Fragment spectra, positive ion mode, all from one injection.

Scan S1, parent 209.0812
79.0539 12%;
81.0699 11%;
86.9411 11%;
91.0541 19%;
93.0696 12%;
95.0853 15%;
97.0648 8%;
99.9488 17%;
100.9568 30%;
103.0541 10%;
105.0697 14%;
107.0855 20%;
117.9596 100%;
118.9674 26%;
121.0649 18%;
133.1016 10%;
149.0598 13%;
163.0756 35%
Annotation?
Ion formula C11H13O4+; adduct and structure open. Some main peaks are unassigned, so the spectrum may be mixed. It comes off at 10.4 min.

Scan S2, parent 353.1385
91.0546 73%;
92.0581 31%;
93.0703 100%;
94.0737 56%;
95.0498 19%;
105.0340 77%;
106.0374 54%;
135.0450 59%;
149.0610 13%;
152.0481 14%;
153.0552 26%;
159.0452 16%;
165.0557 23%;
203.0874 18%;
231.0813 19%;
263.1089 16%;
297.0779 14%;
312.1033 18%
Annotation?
Tentative composition C21H21O5+. It comes off at 10.5 min.

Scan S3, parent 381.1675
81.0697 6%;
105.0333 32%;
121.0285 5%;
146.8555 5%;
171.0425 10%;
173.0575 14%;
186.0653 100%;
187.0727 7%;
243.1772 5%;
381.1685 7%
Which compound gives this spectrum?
Tentative composition C21H26NaO5+. (p = 0.59). It comes off at 10.5 min.
Possible structures for C21H26O5 [M+Na]+ (probability): Virolin, CC=Cc1ccc(OC(C)C(O)c2ccc(OC)c(OC)c2)c(OC)c1 0.39; C=CCc1ccc(OC(C)C(O)c2ccc(OC)c(OC)c2)c(OC)c1 0.07; something else 0.54
Peak formulas, by exact mass: m/z 81.0697 C6H9+; m/z 105.0333 C7H5O+; m/z 121.0285 C7H5O2+; m/z 171.0425 C9H8NaO2+; m/z 173.0575 C9H10NaO2+; m/z 186.0653 C10H11NaO2+•; m/z 187.0727 C10H12NaO2+; m/z 381.1685 C21H26NaO5+ precursor

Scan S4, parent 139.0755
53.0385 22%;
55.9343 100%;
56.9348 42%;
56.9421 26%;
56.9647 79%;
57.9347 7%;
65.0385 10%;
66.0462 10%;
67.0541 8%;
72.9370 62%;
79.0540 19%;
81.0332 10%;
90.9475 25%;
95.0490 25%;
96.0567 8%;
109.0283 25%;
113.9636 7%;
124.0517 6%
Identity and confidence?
Ion C8H11O2+, likely [M+H]+ of C8H10O2; structure open. Some main peaks are unassigned, so the spectrum may be mixed. It comes off at 10.6 min.

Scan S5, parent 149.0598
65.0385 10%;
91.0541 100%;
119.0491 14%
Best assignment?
Ion C9H9O2+, likely [M+H]+ of C9H8O2; structure open. (p = 0.89). It comes off at 10.6 min.
Peak formulas, by exact mass: m/z 65.0385 C5H5+; m/z 91.0541 C7H7+; m/z 119.0491 C8H7O+

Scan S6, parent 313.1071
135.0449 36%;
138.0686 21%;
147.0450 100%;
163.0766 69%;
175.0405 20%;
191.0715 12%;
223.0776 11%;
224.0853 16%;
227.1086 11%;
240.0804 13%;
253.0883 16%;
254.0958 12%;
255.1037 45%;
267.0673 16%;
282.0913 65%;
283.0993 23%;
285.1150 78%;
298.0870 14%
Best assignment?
Ion formula C18H17O5+; adduct and structure open. A better scan would help confirm this. It comes off at 10.6 min.

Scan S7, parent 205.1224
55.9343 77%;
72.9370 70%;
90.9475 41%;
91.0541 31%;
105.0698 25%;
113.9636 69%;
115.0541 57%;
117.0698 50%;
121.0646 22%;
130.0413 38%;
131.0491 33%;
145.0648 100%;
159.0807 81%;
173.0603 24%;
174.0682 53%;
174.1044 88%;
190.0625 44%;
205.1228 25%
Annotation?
Tentative composition C13H17O2+. (p = 0.70). It comes off at 10.7 min.
Peak formulas, by exact mass: m/z 91.0541 C7H7+; m/z 105.0698 C8H9+; m/z 115.0541 C9H7+; m/z 117.0698 C9H9+; m/z 121.0646 C8H9O+; m/z 130.0413 C9H6O+•; m/z 131.0491 C9H7O+; m/z 145.0648 C10H9O+; m/z 159.0807 C11H11O+; m/z 174.1044 C12H14O+•; m/z 205.1228 C13H17O2+ precursor

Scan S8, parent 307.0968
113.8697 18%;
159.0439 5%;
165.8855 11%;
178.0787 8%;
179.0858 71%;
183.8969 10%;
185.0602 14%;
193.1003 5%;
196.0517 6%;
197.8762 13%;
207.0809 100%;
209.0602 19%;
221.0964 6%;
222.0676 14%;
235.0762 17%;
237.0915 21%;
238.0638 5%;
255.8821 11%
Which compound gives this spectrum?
Tentative composition C19H15O4+. (p = 0.80). It comes off at 10.7 min.
Peak formulas, by exact mass: m/z 159.0439 C10H7O2+; m/z 179.0858 C14H11+; m/z 185.0602 C12H9O2+; m/z 193.1003 C15H13+; m/z 207.0809 C15H11O+; m/z 209.0602 C14H9O2+; m/z 221.0964 C16H13O+; m/z 222.0676 C15H10O2+•; m/z 237.0915 C16H13O2+

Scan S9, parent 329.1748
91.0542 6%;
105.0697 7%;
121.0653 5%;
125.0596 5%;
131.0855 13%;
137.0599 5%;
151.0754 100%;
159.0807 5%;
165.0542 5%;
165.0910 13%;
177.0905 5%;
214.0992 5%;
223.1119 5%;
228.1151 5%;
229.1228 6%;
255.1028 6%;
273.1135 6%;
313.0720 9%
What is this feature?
Ion C20H25O4+, likely [M+H]+ of C20H24O4; structure open. (p = 0.77). It comes off at 10.8 min.
Peak formulas, by exact mass: m/z 91.0542 C7H7+; m/z 105.0697 C8H9+; m/z 121.0653 C8H9O+; m/z 125.0596 C7H9O2+; m/z 131.0855 C10H11+; m/z 137.0599 C8H9O2+; m/z 151.0754 C9H11O2+; m/z 159.0807 C11H11O+; m/z 165.0542 C9H9O3+; m/z 165.0910 C10H13O2+; m/z 177.0905 C11H13O2+; m/z 223.1119 C16H15O+; m/z 229.1228 C15H17O2+

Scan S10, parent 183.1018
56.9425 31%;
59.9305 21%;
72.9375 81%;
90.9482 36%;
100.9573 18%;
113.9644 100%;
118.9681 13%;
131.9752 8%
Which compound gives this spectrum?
Tentative composition C10H15O3+. This spectrum alone may not be enough to confirm it. Some main peaks are unassigned, so the spectrum may be mixed. It comes off at 10.8 min.

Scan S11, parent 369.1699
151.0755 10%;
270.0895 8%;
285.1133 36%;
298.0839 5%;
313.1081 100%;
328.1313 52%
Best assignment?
Ion formula C22H25O5+; adduct and structure open. It comes off at 10.8 min.

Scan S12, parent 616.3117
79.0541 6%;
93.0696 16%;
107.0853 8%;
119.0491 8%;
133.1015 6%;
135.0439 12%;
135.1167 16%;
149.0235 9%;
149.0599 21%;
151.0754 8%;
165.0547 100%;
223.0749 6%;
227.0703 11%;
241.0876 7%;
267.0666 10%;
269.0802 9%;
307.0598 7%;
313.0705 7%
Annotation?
By mass alone: 151.0754 C9H11O2+, 135.1167 C10H15+, 133.1015 C10H13+, 107.0853 C8H11+, 93.0696 C7H9+, 79.0541 C6H7+. It comes off at 10.9 min.

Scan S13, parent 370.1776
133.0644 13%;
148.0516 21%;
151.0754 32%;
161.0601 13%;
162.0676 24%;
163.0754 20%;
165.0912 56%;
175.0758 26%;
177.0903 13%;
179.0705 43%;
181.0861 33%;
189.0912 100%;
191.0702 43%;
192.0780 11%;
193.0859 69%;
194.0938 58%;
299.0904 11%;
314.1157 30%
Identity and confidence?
Mass differences fit C4H8 to 314.1157. Candidate ion formulas, none certain: C18H29NO5P+ 0.53. Under C18H29NO5P+: assigned ions: 314.1157 C14H21NO5P+, 194.0938 C7H17NO3P+, 192.0780 C7H15NO3P+, 189.0912 C12H13O2+, 177.0903 C11H13O2+, 175.0758 C11H11O2+, 165.0912 C10H13O2+, 163.0754 C10H11O2+, 161.0601 C10H9O2+, 151.0754 C9H11O2+, 133.0644 C9H9O+. It comes off at 10.9 min.

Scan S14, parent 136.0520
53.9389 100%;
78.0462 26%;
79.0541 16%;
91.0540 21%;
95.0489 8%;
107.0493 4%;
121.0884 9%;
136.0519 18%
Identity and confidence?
By mass alone: 95.0489 C6H7O+, 91.0540 C7H7+, 79.0541 C6H7+. Possible markers: 91.0540 (benzyl or tropylium). It comes off at 11.0 min.

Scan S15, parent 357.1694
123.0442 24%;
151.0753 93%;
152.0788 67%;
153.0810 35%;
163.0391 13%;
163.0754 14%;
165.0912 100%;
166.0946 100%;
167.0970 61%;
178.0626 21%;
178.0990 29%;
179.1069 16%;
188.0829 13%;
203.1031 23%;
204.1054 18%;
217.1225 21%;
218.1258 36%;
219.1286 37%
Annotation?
Tentative composition C21H25O5+. (p = 0.66). It comes off at 11.1 min.
Peak formulas, by exact mass: m/z 123.0442 C7H7O2+; m/z 151.0753 C9H11O2+; m/z 163.0391 C9H7O3+; m/z 163.0754 C10H11O2+; m/z 165.0912 C10H13O2+; m/z 178.0626 C10H10O3+•; m/z 178.0990 C11H14O2+•; m/z 179.1069 C11H15O2+; m/z 188.0829 C12H12O2+•; m/z 217.1225 C14H17O2+

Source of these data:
Species: Piper
MS platform: Orbitrap ID-X
Preparation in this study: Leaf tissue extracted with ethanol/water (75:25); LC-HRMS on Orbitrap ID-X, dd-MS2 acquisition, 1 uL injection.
Study design: Twenty-seven Piper species were profiled by untargeted LC-HRMS to survey their chemistry, especially alkaloids. Leaf extracts were analysed in data-dependent acquisition mode. Each run is a different species.
Run details: method: LC-HRMS Orbitrap ID-X, dd-MS2, 1 uL injection; material: leaf; extract: ethanol/water 75:25
Project: Piper Plants LC-HRMS Screening
